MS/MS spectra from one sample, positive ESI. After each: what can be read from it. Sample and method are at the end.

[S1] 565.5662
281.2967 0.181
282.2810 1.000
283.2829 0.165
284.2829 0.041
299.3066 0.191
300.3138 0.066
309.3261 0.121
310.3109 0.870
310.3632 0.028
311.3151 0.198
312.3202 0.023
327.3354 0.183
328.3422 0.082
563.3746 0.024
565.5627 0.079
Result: Best ion formula, uncertain: C36H73N2O2+. The call may need more than this one scan. Elutes at 10.3 min.

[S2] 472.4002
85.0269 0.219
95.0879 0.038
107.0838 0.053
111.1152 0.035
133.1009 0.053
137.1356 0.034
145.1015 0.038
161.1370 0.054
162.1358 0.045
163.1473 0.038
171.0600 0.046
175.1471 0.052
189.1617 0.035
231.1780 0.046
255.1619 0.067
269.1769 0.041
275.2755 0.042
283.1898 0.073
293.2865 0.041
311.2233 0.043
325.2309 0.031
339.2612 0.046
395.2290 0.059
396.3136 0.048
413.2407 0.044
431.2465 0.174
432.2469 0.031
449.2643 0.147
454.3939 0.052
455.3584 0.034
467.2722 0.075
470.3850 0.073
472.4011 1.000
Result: Best ion formula, uncertain: C27H54NO5+. This scan alone may not settle the call. Elutes at 5.9 min.

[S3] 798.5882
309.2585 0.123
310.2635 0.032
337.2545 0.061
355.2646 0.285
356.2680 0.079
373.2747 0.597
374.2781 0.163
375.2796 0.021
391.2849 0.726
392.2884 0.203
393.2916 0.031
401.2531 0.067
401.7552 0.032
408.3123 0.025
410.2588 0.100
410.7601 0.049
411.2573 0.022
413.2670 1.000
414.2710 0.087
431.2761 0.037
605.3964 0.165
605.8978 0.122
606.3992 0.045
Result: The ion is C48H80NO8+. This ion alone may not settle the call. Elutes at 5.7 min.
Peak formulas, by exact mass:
309.2585 C23H33+
355.2646 C24H35O2+
373.2747 C24H37O3+
391.2849 C24H39O4+
401.2531 C21H37O7+

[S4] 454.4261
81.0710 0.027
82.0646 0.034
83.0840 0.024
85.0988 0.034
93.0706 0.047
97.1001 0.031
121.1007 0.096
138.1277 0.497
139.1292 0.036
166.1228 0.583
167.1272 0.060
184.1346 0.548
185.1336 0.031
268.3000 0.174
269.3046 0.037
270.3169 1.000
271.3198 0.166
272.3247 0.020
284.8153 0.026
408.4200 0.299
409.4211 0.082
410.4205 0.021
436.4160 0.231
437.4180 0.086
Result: The ion is C28H56NO3+. Class: Fatty Acyls. Elutes at 9.2 min.
Peak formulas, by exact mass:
93.0706 C7H9+
121.1007 C9H13+
138.1277 C9H16N+
166.1228 C10H16NO+
268.3000 C18H38N+
408.4200 C27H54NO+ loss of CH2O2
436.4160 C28H54NO2+ loss of H2O

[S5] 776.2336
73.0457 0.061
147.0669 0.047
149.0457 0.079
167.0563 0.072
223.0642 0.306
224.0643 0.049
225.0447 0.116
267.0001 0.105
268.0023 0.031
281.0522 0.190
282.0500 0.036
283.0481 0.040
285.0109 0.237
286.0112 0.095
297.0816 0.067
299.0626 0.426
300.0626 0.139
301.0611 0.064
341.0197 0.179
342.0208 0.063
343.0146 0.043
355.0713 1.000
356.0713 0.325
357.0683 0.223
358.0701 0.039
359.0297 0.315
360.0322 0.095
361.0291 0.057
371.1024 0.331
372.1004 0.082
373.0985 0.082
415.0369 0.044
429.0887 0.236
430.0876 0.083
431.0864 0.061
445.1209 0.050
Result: Low-mass fragments fit 167.0563 C6H7N4O2+, 149.0457 C6H5N4O+. No formula scored well. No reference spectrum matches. Elutes at 9.9 min.

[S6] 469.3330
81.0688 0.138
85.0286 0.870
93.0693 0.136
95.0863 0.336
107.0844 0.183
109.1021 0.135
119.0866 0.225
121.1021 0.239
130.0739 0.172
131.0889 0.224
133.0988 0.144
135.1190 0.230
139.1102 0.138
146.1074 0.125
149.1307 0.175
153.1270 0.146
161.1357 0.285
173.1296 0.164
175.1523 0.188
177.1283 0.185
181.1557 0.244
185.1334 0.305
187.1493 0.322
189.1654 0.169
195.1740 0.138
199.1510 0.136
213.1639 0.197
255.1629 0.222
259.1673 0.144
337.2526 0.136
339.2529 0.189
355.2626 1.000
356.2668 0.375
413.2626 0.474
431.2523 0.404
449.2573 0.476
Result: Best ion formula, uncertain: C30H45O4+. This scan alone may not settle the call. Elutes at 5.9 min.

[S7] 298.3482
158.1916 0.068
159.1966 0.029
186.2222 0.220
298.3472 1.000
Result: [M]+ of C20H44N; a weak lead is Octyl-decyl-dimethylammonium, CCCCCCCCCC[N+](C)(C)CCCCCCCC or something close to it. Class: Organonitrogen compounds. Elutes at 6.7 min.
Peak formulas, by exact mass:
186.2222 C12H28N+
298.3472 C20H44N+ precursor
Ranked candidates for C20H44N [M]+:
Octyl-decyl-dimethylammonium, CCCCCCCCCC[N+](C)(C)CCCCCCCC 0.50
something else 0.50

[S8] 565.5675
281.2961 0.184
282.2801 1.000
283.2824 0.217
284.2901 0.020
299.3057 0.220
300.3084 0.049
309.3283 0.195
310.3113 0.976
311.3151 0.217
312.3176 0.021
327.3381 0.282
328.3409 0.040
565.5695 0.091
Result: [M+H]+ of C36H72N2O2; probably N-[2-(hexadecanoylamino)ethyl]octadecanamide, CCCCCCCCCCCCCCCCCC(=O)NCCNC(=O)CCCCCCCCCCCCCCC or a near isomer. Class: Fatty Acyls. Elutes at 9.6 min.
Peak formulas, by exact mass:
281.2961 C18H37N2+
282.2801 C18H36NO+
299.3057 C18H39N2O+
310.3113 C20H40NO+
327.3381 C20H43N2O+
565.5695 C36H73N2O2+ precursor
Ranked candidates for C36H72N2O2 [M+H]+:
N-[2-(hexadecanoylamino)ethyl]octadecanamide, CCCCCCCCCCCCCCCCCC(=O)NCCNC(=O)CCCCCCCCCCCCCCC 0.73
something else 0.27

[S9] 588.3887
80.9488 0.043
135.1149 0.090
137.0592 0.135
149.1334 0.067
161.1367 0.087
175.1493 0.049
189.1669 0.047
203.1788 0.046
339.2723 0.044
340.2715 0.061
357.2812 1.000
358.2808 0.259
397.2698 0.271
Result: Best ion formula, uncertain: C34H54NO7+. This scan alone may not settle the call. Elutes at 7.2 min.

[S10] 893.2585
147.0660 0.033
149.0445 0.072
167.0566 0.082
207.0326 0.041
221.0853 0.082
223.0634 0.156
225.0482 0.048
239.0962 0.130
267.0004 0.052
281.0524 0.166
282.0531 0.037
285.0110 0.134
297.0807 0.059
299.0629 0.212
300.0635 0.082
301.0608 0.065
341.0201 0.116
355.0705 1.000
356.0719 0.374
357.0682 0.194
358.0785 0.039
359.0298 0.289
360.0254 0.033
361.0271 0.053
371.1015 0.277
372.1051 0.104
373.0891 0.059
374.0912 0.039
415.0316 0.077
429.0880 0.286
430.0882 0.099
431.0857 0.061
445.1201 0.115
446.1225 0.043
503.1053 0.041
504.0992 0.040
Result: Low-mass fragments fit 167.0566 C6H7N4O2+, 149.0445 C5H9O5+. No formula scored well. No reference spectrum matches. Elutes at 10.4 min.

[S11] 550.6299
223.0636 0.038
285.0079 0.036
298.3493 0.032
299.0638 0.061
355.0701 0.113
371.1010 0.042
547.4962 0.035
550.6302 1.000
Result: Reads as siloxane background ion. Elutes at 8.5 min.

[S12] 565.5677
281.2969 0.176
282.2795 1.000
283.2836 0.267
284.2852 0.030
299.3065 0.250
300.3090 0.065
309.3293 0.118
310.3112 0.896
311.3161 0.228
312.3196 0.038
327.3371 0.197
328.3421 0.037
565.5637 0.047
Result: [M+H]+ of C36H72N2O2; probably N-[2-(hexadecanoylamino)ethyl]octadecanamide, CCCCCCCCCCCCCCCCCC(=O)NCCNC(=O)CCCCCCCCCCCCCCC or a near isomer. Class: Fatty Acyls. Elutes at 9.6 min.
Peak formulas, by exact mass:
282.2795 C18H36NO+
299.3065 C18H39N2O+
310.3112 C20H40NO+
327.3371 C20H43N2O+
565.5637 C36H73N2O2+ precursor
Ranked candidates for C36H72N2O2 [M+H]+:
N-[2-(hexadecanoylamino)ethyl]octadecanamide, CCCCCCCCCCCCCCCCCC(=O)NCCNC(=O)CCCCCCCCCCCCCCC 0.73
something else 0.27

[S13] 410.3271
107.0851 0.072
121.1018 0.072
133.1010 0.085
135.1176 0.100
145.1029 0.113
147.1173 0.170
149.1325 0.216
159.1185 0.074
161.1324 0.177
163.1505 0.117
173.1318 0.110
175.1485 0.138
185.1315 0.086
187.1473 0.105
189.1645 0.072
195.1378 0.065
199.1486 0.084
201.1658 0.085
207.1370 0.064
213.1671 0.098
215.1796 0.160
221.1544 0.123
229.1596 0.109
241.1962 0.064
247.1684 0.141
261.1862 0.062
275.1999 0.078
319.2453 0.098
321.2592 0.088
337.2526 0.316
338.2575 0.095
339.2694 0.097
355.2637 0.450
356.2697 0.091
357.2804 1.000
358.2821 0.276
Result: The ion is C24H44NO4+. Elutes at 6.1 min.

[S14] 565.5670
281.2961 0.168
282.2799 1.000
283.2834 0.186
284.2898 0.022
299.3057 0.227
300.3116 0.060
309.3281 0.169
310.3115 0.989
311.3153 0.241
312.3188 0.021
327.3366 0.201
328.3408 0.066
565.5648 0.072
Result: [M+H]+ of C36H72N2O2; probably N-[2-(hexadecanoylamino)ethyl]octadecanamide, CCCCCCCCCCCCCCCCCC(=O)NCCNC(=O)CCCCCCCCCCCCCCC or a near isomer. Class: Fatty Acyls. Elutes at 9.7 min.
Peak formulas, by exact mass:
281.2961 C18H37N2+
282.2799 C18H36NO+
299.3057 C18H39N2O+
310.3115 C20H40NO+
327.3366 C20H43N2O+
565.5648 C36H73N2O2+ precursor
Ranked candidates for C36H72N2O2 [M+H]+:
N-[2-(hexadecanoylamino)ethyl]octadecanamide, CCCCCCCCCCCCCCCCCC(=O)NCCNC(=O)CCCCCCCCCCCCCCC 0.73
something else 0.27

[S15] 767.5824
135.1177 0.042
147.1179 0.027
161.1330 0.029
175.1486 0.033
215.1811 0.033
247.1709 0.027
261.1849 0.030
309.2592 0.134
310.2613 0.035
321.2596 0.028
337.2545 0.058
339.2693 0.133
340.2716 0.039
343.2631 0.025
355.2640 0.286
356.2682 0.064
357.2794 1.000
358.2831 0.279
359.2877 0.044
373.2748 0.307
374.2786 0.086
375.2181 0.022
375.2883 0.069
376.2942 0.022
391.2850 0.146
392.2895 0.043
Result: [M+H]+ of C48H78O7; a weak lead is CC(CCC(=O)OC1CCC2(C)C(C1)CC(O)C1C2CCC2(C)C(C(C)CCC(=O)O)CCC12)C1CCC2C3C(O)CC4CC(O)CCC4(C)C3CCC12C or something close to it. Class: Steroids and steroid derivatives. Elutes at 5.6 min.
Peak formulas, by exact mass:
135.1177 C10H15+
339.2693 C24H35O+
355.2640 C24H35O2+
357.2794 C24H37O2+
373.2748 C24H37O3+
375.2883 C24H39O3+
391.2850 C24H39O4+
Ranked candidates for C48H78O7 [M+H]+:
CC(CCC(=O)OC1CCC2(C)C(CCC3C2CC(O)C2(C)C(C(C)CCC(=O)O)CCC32)C1)C1CCC2C3CCC4CC(O)CCC4(C)C3CC(O)C12C 0.10
CC(CCC(=O)OC1CCC2(C)C(C1)CC(O)C1C2CCC2(C)C(C(C)CCC(=O)O)CCC12)C1CCC2C3C(O)CC4CC(O)CCC4(C)C3CCC12C 0.10
CC(CCC(=O)O)C1CCC2C3C(O)CC4CC(OC(=O)CCC(C)C5CCC6C7CCC8CC(O)CCC8(C)C7CC(O)C56C)CCC4(C)C3CCC12C 0.04
CC(CCC(=O)OC1CCC2(C)C(CCC3C2CC(O)C2(C)C(C(C)CCC(=O)O)CCC32)C1)C1CCC2C3C(O)CC4CC(O)CCC4(C)C3CCC12C 0.03
something else 0.73

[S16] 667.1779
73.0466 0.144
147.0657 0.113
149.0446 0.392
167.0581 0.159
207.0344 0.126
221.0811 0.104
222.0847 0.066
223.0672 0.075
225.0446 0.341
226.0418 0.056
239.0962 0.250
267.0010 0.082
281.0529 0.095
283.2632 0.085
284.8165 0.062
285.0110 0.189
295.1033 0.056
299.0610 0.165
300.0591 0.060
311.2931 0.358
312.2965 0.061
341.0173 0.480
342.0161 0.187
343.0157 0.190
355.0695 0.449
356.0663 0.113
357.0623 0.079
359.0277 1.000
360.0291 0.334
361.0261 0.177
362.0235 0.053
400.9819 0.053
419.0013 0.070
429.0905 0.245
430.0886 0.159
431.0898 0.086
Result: Reads as siloxane background ion. Elutes at 9.5 min.

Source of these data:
Source: Acinonyx jubatus
MS platform: maXis
Preparation in this study: Fecal samples dried, extracted with cold 50% methanol, homogenized and centrifuged. UHPLC with a Kinetex C18 column, water/acetonitrile with 0.1% formic acid gradient, Bruker maXis Q-TOF, positive mode data-dependent MS/MS.
Study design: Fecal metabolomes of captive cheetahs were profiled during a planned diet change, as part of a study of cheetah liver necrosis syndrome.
Material: feces
Method: C18 UHPLC, maXis Q-TOF, positive mode
Treatment: diet transition phase 3
Extract: 50% methanol
Project: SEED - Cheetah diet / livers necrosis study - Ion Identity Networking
